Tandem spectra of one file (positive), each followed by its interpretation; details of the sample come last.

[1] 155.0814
70.0652 (510)(C4H8N+ (loss of C3H3NO2))  84.0810 (577)(C5H10N+ (loss of C2HNO2))  86.0964 (999)  155.0819 (886)(precursor)
Interpretation: Likely formula C7H10N2O2 ([M+H]+, ion C7H11N2O2+). Estimated probability 0.71. The spectrum may be mixed. Retention 253 s. CE 50.

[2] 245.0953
69.0696 (89)(C5H9+ (loss of C5H8N2O3S))  70.0652 (142)(C4H8N+ (loss of C6H9NO3S))  86.0963 (999)(C5H12N+ (loss of C5H5NO3S))  94.1165 (30)  98.0602 (67)(C5H8NO+ (loss of C5H9NO2S))
120.0808 (61)(C8H10N+ (loss of C2H7NO3S))  125.0706 (47)(C6H9N2O+ (loss of C4H8O2S))  150.0320 (39)  181.0981 (67)
Interpretation: Likely formula C10H16N2O3S ([M+H]+, ion C10H17N2O3S+). Estimated probability 0.75. The spectrum may be mixed. Retention 257 s. CE 50.
Structure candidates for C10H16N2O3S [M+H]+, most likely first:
  Cyclo(L-Pro-OMet), C[S+]([O-])CCC1NC(=O)C2CCCN2C1=O (0.15)
  something else (0.85)

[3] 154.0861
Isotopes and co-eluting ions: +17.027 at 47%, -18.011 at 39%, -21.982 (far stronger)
55.0542 (540)(C4H7+ (loss of C4H5NO2))  98.0439 (396)  108.0804 (999)(C7H10N+ (loss of CH2O2))  154.0859 (640)(precursor)
Interpretation: Likely formula C8H11NO2 ([M+H]+, ion C8H12NO2+). Estimated probability 0.74. Retention 261 s. CE 50.

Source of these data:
Acquired on: Thermo Orbitrap Exploris 240
Run type: blank
Sample metadata: material: Bacterial cells
Title: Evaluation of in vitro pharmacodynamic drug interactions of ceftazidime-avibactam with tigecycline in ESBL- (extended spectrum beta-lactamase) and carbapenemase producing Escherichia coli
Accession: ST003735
